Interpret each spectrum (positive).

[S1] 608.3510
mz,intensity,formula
99.0440,4,
127.0388,5,C6H7O3+
184.0730,27,C5H15NO4P+
201.0751,4,C9H13O5+
267.2681,2,
341.3041,11,C21H41O3+
449.3619,3,
455.3636,2,
467.3353,100,C27H47O6+ (C2H8NO4P lost)
Result: Ion formula probably C29H55NO10P+. Eluted at 24.5 min.

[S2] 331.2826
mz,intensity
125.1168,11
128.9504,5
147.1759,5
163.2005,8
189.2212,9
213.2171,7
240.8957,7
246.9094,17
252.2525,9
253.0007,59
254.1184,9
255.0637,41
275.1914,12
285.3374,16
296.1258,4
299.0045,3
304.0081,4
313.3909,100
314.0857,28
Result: Ion formula probably C19H39O4+. Another ion of the same compound would help confirm this. Some main peaks are unassigned, so the spectrum may be mixed. Eluted at 24.7 min.

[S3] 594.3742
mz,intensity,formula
98.0599,3,
129.0545,2,
140.0703,2,
142.0260,4,
155.0100,3,
167.9792,7,
172.0965,11,C8H14NO3+
184.0730,5,C5H15NO4P+
203.0906,2,
340.0040,6,
341.3040,100,C21H41O3+
392.2912,2,
435.3461,5,C27H47O4+ (C2H10NO5P lost)
Result: A weak lead: PE 24:1;O, C29H56NO9P, [M+H]+. Eluted at 24.9 min.

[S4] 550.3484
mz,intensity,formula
159.0650,100,C7H11O4+
294.3152,15,C20H40N+
392.2921,41,C20H43NO4P+ (C7H10O4 lost)
Result: [M+H]+ of C27H52NO8P; a weak lead is CCCCCCCCCCCCC=COCC(COP(=O)(O)OCCNC(=O)CCCCC)OC(C)=O or something close to it. Class: Glycerophospholipids. Eluted at 24.9 min.

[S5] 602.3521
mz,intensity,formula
137.0593,5,C8H9O2+
166.0220,100,C4H5N3NaO3+
178.0218,2,
211.0959,8,C11H15O4+
219.1738,93,C15H23O+ (*Cc1cc(C(C)(C)C)c(O)c(C(C)(C)C)c1)
241.1557,9,C15H22NaO+
384.1886,48,C19H27N3NaO4+
602.3550,81,C34H49N3NaO5+ precursor
Result: Likely Cn1c(=O)n(Cc2cc(C(C)(C)C)c(O)c(C(C)(C)C)c2)c(=O)n(Cc2cc(C(C)(C)C)c(O)c(C(C)(C)C)c2)c1=O (C34H49N3O5, [M+Na]+). Class: Benzene and substituted derivatives. Eluted at 25.1 min.
Ranked candidates for C34H49N3O5 [M+Na]+: Cn1c(=O)n(Cc2cc(C(C)(C)C)c(O)c(C(C)(C)C)c2)c(=O)n(Cc2cc(C(C)(C)C)c(O)c(C(C)(C)C)c2)c1=O 0.77 | something else 0.23

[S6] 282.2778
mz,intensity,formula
95.0855,10,C7H11+ (C11H25NO lost)
97.0648,4,C6H9O+ (C12H27N lost)
97.1011,15,C7H13+ (C11H23NO lost)
100.0756,7,C5H10NO+ (C13H26 lost)
107.0855,4,C8H11+ (C10H25NO lost)
109.1011,9,C8H13+ (C10H23NO lost)
111.0804,5,C7H11O+ (C11H25N lost)
111.1168,11,C8H15+ (C10H21NO lost)
114.0912,12,C6H12NO+ (C12H24 lost)
121.1011,9,C9H13+ (C9H23NO lost)
123.1167,5,C9H15+ (C9H21NO lost)
125.0960,5,C8H13O+ (C10H23N lost)
125.1324,3,C9H17+ (C9H19NO lost)
128.1068,10,C7H14NO+ (C11H22 lost)
135.1167,13,C10H15+ (C8H21NO lost)
137.1323,4,C10H17+ (C8H19NO lost)
139.1115,5,C9H15O+ (C9H21N lost)
142.1224,7,C8H16NO+ (C10H20 lost)
149.1323,12,C11H17+ (C7H19NO lost)
151.1479,3,C11H19+ (C7H17NO lost)
153.1273,4,C10H17O+ (C8H19N lost)
156.1381,5,C9H18NO+ (C9H18 lost)
163.1478,8,
165.1636,3,C12H21+ (C6H15NO lost)
167.1429,3,C11H19O+ (C7H17N lost)
170.1537,5,C10H20NO+ (C8H16 lost)
177.1635,6,
181.1585,2,C12H21O+ (C6H15N lost)
184.1692,3,C11H22NO+ (C7H14 lost)
191.1792,4,
198.1850,3,C12H24NO+ (C6H12 lost)
212.2007,3,C13H26NO+ (C5H10 lost)
226.2162,4,C14H28NO+ (C4H8 lost)
247.2417,37,C18H31+ (H2O + NH3 lost)
265.2522,31,C18H33O+ (NH3 lost)
282.2788,100,C18H36NO+ precursor
Result: A weak lead: FA 18:1 amide, C18H35NO, [M+H]+. Eluted at 25.2 min.

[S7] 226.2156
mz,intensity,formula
93.0695,1,C7H9+ (C7H19NO lost)
95.0853,6,C7H11+ (C7H17NO lost)
97.0647,3,C6H9O+ (C8H19N lost)
97.1010,7,C7H13+ (C7H15NO lost)
100.0755,5,C5H10NO+ (C9H18 lost)
107.0854,3,C8H11+ (C6H17NO lost)
109.1009,7,C8H13+ (C6H15NO lost)
111.0803,4,C7H11O+ (C7H17N lost)
111.1166,6,C8H15+ (C6H13NO lost)
114.0911,9,C6H12NO+ (C8H16 lost)
121.1009,6,C9H13+ (C5H15NO lost)
123.1164,2,C9H15+ (C5H13NO lost)
125.0957,4,C8H13O+ (C6H15N lost)
125.1323,1,
126.1274,1,
127.0119,4,
128.1066,7,C7H14NO+ (C7H14 lost)
135.1164,10,
137.1314,1,
139.1112,3,C9H15O+ (C5H13N lost)
142.1223,5,C8H16NO+ (C6H12 lost)
149.1321,4,C11H17+ (C3H11NO lost)
153.1271,3,C10H17O+ (C4H11N lost)
156.1378,4,C9H18NO+ (C5H10 lost)
163.1469,1,
167.1537,11,
167.1785,1,
170.1533,3,C10H20NO+ (C4H8 lost)
181.0585,4,
184.1689,1,
184.2055,1,
191.1789,33,C14H23+ (H2O + NH3 lost)
208.0693,1,
209.0534,12,
209.1894,26,C14H25O+ (NH3 lost)
226.2159,100,C14H28NO+ precursor
Result: A weak lead: FA 14:1 amide, C14H27NO, [M+H]+. Eluted at 25.3 min.

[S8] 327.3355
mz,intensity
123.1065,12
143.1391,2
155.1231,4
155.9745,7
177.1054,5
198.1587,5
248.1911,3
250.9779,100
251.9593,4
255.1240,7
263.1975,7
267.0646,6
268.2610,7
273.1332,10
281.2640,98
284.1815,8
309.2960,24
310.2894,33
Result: The ion is C20H43N2O+. This scan alone may not settle the call. Some main peaks are unassigned, so the spectrum may be mixed. Eluted at 25.5 min.

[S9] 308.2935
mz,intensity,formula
95.0855,17,C7H11+
97.1011,11,C7H13+
100.0756,4,C5H10NO+
109.1010,17,C8H13+ (C12H25NO lost)
111.1167,6,C8H15+ (C12H23NO lost)
114.0911,10,C6H12NO+ (C14H26 lost)
121.1010,10,C9H13+ (C11H25NO lost)
123.1166,12,C9H15+ (C11H23NO lost)
128.1067,10,C7H14NO+ (C13H24 lost)
133.1010,6,C10H13+ (C10H25NO lost)
135.1166,10,C10H15+ (C10H23NO lost)
137.1322,8,C10H17+ (C10H21NO lost)
142.1223,8,C8H16NO+ (C12H22 lost)
147.1166,7,C11H15+ (C9H23NO lost)
149.1322,8,C11H17+ (C9H21NO lost)
151.1478,6,C11H19+ (C9H19NO lost)
156.1381,7,C9H18NO+ (C11H20 lost)
161.1321,7,C12H17+ (C8H21NO lost)
163.1478,7,C12H19+ (C8H19NO lost)
165.1633,4,C12H21+ (C8H17NO lost)
170.1536,6,C10H20NO+ (C10H18 lost)
175.1478,7,
177.1635,7,C13H21+ (C7H17NO lost)
179.1791,5,C13H23+ (C7H15NO lost)
184.1692,6,C11H22NO+ (C9H16 lost)
189.1633,6,
191.1790,5,C14H23+ (C6H15NO lost)
193.1947,6,C14H25+ (C6H13NO lost)
198.1848,5,C12H24NO+ (C8H14 lost)
203.1791,4,
207.2104,5,C15H27+ (C5H11NO lost)
212.2006,6,C13H26NO+ (C7H12 lost)
226.2161,5,C14H28NO+ (C6H10 lost)
273.2571,57,C20H33+ (H2O + NH3 lost)
291.2678,96,C20H35O+ (NH3 lost)
308.2943,100,C20H38NO+ precursor
Result: Probably FA 20:2 amide, C20H37NO, as [M+H]+. Eluted at 25.5 min.

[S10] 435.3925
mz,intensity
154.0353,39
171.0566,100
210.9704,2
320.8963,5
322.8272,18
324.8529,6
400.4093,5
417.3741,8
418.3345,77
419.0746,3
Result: The ion is C27H51N2O2+. This scan alone may not settle the call. Some main peaks are unassigned, so the spectrum may be mixed. Eluted at 25.6 min.

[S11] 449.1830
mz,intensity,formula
97.0048,9,CH6O3P+
117.0098,100,
135.0203,2,
147.0202,37,C5H8O3P+
147.1167,4,
149.0359,11,C5H10O3P+
159.0202,7,C6H8O3P+
165.0308,22,C5H10O4P+
168.1380,2,
179.0464,9,C6H12O4P+
197.0569,11,
210.9917,3,
211.0514,5,C10H12O3P+
213.0072,7,C5H11O5P2+
215.0826,4,C10H16O3P+
243.0176,29,C6H13O6P2+
260.9740,3,
294.3149,20,
295.3184,9,
353.1868,2,
361.0955,4,
417.1584,3,
Result: Ion formula probably C20H35O7P2+. Eluted at 25.7 min.

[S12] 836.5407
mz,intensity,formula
341.3469,3,
651.5467,100,C40H76O4P+ (C6H3NO6 lost)
652.5547,3,
695.4828,8,C36H72O10P+ (C10H7N lost)
738.6461,7,
749.5039,14,
777.5931,4,
793.5634,6,
800.5677,2,
818.4867,22,
Result: Ion formula probably C46H79NO10P+. This scan alone may not settle the call. Eluted at 25.9 min.

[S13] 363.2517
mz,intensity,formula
95.0855,14,C7H11+
97.1011,10,C7H13+
107.0857,7,C8H11+
109.1011,16,C8H13+
121.1006,6,C9H13+
123.1167,11,C9H15+
135.1162,6,C10H15+
149.0230,86,C8H5O3+
149.1325,7,C11H17+
155.0849,5,C12H11+
157.1009,100,C12H13+
159.1171,13,C12H15+
169.1012,4,
171.1166,13,C13H15+ (C9H20O4 lost)
181.1005,5,C14H13+ (C8H22O4 lost)
183.1165,18,C14H15+ (C8H20O4 lost)
185.1322,10,C14H17+ (C8H18O4 lost)
195.1163,62,C15H15+ (C7H20O4 lost)
197.1317,28,C15H17+ (C7H18O4 lost)
199.1471,5,C15H19+ (C7H16O4 lost)
208.2050,9,
209.1320,69,
210.1388,4,
211.1474,52,
222.0851,34,
223.1476,84,
225.1638,6,
235.1475,8,
237.1634,20,
249.1643,4,
250.1712,40,C19H22+•
251.0480,4,
251.1792,44,C19H23+ (C3H12O4 lost)
295.2410,6,
307.2410,12,
348.2802,9,
Result: Likely formula C22H34O4 ([M+H]+, ion C22H35O4+). This scan alone may not settle the call. Eluted at 26.0 min.

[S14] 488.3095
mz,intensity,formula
145.9975,3,
176.9921,11,C3H7NaO5P+
195.0025,2,
427.2576,5,C21H41NaO5P+ (C2H7NO lost)
445.2679,100,C21H43NaO6P+ (C2H5N lost)
488.3096,14,C23H48NNaO6P+ precursor
Result: Likely formula C23H48NO6P ([M+Na]+, ion C23H48NNaO6P+). Class: Glycerophospholipids. Eluted at 26.0 min.

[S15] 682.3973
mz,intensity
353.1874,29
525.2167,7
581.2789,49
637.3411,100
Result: Precursor loses C2H7N to 637.3411. No formula scored well. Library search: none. Eluted at 26.0 min.

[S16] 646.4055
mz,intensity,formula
93.0696,3,
95.0854,12,C7H11+
97.1010,6,C7H13+
105.0701,4,
107.0491,4,C7H7O+
109.1010,9,C8H13+
111.1166,2,
119.0852,8,C9H11+
121.0643,11,C8H9O+
123.0801,33,C8H11O+
123.1165,6,C9H15+
129.0543,8,C6H9O3+
137.0956,16,C9H13O+
147.0801,10,C10H11O+
155.0100,4,C3H8O5P+
165.0906,100,C10H13O2+
183.1013,22,C10H15O3+
184.0734,2,
208.1319,3,
239.1270,29,C13H19O4+
267.2663,5,
310.3093,7,C20H40NO+
341.3040,65,C21H41O3+
395.3146,76,C24H43O4+
505.3877,37,C31H53O5+ (C2H8NO4P lost)
Result: Ion formula probably C33H61NO9P+. Eluted at 26.1 min.

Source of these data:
Organism: Mus musculus
Instrument: LTQ Orbitrap Velos
Preparation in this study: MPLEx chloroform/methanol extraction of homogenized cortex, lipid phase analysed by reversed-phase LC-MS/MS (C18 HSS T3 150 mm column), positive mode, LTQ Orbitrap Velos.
This injection: time: 2 days; extract: MPLEx chloroform/methanol, lipid phase; method: LC-MS/MS lipidomics, positive mode, C18 150 mm; strain: C57BL/6J; material: brain cortex; treatment: wild-type West Nile virus
Title: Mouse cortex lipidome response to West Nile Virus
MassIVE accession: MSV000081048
